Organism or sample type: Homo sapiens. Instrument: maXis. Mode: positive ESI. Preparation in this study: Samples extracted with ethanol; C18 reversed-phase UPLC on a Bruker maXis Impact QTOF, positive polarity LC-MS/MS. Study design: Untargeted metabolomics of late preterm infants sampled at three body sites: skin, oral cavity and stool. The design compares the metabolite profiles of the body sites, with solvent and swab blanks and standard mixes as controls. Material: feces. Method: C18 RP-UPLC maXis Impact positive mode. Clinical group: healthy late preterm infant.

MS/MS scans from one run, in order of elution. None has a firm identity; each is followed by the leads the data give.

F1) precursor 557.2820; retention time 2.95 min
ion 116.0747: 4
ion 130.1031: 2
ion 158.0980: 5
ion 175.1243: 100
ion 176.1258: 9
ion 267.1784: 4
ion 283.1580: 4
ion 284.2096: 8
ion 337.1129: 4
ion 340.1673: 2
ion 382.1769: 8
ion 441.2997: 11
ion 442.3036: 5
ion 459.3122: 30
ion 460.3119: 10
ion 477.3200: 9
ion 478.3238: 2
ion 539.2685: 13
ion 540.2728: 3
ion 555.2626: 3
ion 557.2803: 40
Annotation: Tentative composition C29H41N4O5S+.

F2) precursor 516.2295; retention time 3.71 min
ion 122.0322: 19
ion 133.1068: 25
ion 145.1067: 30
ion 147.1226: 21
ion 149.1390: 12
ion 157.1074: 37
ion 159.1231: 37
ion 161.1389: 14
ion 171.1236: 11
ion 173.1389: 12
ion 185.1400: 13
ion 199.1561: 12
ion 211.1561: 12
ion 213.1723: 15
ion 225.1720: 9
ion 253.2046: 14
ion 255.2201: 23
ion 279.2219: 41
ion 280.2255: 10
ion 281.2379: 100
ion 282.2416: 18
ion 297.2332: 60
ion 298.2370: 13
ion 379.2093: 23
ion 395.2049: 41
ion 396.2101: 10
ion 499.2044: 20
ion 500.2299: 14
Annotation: Precursor loses NH3 to 499.2044. Small ions: 173.1389 C7H17N4O+, 171.1236 C7H15N4O+, 161.1389 C6H17N4O+, 149.1390 C5H17N4O+.

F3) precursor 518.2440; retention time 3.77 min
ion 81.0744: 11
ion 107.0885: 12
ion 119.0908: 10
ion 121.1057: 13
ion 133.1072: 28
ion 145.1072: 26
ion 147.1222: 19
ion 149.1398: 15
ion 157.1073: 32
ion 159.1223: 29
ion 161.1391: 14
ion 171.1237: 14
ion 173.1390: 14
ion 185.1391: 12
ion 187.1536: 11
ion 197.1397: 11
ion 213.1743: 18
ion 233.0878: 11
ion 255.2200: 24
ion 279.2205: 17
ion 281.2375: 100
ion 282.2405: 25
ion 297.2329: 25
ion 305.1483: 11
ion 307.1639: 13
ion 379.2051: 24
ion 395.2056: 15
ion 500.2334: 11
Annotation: Precursor loses H2O to 500.2334. Small ions: 173.1390 C7H17N4O+, 171.1237 C7H15N4O+, 161.1391 C6H17N4O+, 149.1398 C5H17N4O+.

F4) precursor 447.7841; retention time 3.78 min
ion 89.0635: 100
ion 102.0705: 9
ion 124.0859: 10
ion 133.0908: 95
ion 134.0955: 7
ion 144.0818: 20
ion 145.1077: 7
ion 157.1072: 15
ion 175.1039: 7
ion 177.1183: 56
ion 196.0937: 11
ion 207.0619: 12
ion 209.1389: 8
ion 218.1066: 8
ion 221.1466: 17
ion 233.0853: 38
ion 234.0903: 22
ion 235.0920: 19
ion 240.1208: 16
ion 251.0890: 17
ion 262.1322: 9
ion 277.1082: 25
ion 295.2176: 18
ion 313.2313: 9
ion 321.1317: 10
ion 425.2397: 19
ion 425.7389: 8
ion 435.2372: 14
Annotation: Small ions: 145.1077 C5H13N4O+, 144.0818 C10H10N+.

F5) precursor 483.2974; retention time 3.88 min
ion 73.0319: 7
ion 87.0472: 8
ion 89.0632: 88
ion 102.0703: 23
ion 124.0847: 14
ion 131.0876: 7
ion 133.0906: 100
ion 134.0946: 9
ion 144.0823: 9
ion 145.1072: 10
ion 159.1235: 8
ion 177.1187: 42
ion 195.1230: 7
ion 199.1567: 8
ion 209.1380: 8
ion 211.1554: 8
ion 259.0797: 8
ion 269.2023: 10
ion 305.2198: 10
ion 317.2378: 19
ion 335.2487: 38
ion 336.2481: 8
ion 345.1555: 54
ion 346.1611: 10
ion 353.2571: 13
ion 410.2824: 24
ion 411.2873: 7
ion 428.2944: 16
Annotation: Small ions: 159.1235 C6H15N4O+.

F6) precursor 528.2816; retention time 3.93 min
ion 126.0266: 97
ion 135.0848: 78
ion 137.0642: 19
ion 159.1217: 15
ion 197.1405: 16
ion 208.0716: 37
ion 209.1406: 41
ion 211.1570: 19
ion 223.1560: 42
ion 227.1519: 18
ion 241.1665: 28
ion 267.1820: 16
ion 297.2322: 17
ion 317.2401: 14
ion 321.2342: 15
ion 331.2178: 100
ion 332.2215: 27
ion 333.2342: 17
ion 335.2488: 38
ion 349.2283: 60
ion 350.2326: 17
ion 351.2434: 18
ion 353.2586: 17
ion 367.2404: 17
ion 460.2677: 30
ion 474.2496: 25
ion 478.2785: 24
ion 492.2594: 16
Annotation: Precursor loses 2 H2O to 492.2594, 3 H2O to 474.2496.

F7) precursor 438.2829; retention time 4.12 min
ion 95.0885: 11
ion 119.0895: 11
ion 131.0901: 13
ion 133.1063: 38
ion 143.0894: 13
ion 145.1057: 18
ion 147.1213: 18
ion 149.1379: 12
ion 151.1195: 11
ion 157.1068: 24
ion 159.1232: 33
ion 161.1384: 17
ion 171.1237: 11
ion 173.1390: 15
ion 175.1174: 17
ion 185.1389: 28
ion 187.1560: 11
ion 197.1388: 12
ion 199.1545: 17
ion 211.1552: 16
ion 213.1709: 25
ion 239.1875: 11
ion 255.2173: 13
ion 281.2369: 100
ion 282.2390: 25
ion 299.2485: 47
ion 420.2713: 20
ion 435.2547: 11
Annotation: Tentative composition C22H41NNaO6+. This ion alone may not settle the call.

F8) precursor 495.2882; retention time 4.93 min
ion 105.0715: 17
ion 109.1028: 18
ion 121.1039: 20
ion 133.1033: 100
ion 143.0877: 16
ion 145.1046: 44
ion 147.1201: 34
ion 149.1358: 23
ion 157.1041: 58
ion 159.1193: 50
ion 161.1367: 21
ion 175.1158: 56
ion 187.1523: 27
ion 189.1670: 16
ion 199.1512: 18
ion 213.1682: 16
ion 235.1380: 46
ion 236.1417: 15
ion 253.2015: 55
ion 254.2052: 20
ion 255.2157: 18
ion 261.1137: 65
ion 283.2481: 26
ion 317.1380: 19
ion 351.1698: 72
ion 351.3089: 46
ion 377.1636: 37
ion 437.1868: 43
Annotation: Tentative composition C27H44O6P+. Much of the strong signal is not assigned to this ion.

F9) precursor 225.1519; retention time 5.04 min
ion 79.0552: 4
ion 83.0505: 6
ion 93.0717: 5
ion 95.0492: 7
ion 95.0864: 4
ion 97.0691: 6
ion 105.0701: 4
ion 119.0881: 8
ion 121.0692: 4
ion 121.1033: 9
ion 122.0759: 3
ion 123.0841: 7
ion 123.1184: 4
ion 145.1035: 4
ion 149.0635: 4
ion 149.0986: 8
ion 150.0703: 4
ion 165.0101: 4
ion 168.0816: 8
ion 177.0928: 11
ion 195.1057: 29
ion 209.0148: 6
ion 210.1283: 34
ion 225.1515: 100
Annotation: No confident match or formula.

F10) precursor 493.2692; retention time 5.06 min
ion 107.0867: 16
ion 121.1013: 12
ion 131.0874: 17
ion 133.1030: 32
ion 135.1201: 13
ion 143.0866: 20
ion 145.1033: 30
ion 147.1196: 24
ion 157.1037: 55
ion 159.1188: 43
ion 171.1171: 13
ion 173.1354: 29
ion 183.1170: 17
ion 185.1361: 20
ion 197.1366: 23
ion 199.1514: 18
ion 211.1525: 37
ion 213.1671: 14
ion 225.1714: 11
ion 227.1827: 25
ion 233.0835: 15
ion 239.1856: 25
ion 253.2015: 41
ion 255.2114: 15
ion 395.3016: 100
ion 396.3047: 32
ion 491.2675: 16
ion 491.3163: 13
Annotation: Small ions: 171.1171 C13H15+, 121.1013 C9H13+.

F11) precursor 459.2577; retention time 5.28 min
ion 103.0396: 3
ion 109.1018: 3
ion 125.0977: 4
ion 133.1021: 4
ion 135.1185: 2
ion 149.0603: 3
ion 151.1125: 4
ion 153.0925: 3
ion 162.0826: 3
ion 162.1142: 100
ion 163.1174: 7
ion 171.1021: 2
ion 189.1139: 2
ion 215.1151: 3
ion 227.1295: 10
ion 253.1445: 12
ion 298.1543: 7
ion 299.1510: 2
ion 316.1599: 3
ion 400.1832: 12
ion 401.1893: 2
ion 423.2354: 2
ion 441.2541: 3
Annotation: Ion formula C23H39O9+; adduct and structure open. This scan alone may not settle the call. Much of the strong signal is not assigned to this ion.

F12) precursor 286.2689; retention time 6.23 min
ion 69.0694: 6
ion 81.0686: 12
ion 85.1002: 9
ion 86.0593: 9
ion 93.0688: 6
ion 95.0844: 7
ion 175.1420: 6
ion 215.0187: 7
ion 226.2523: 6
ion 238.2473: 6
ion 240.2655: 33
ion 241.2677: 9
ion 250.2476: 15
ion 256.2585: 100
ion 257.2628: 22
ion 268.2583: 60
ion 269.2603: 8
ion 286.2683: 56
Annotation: Precursor loses H2O to 268.2583, CH2O to 256.2585, 2 H2O to 250.2476. Small ions: 86.0593 C4H8NO+, 69.0694 C5H9+.

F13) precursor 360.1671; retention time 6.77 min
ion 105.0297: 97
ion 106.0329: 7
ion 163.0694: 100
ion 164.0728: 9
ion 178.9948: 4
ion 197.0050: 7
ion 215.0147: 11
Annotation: Not annotated.

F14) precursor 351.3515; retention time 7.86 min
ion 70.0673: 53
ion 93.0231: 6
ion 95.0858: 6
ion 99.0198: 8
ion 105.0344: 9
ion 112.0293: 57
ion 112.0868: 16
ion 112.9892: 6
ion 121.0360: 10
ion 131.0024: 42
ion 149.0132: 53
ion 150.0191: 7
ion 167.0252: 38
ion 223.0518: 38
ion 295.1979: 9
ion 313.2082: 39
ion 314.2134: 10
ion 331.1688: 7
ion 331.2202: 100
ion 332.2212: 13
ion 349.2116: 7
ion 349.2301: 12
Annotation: Small ions: 112.0868 C5H10N3+, 95.0858 C7H11+.

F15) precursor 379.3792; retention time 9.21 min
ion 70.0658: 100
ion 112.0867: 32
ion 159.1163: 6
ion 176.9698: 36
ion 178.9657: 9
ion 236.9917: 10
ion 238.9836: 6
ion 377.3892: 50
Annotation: Small ions: 159.1163 C12H15+, 112.0867 C5H10N3+, 70.0658 C4H8N+.
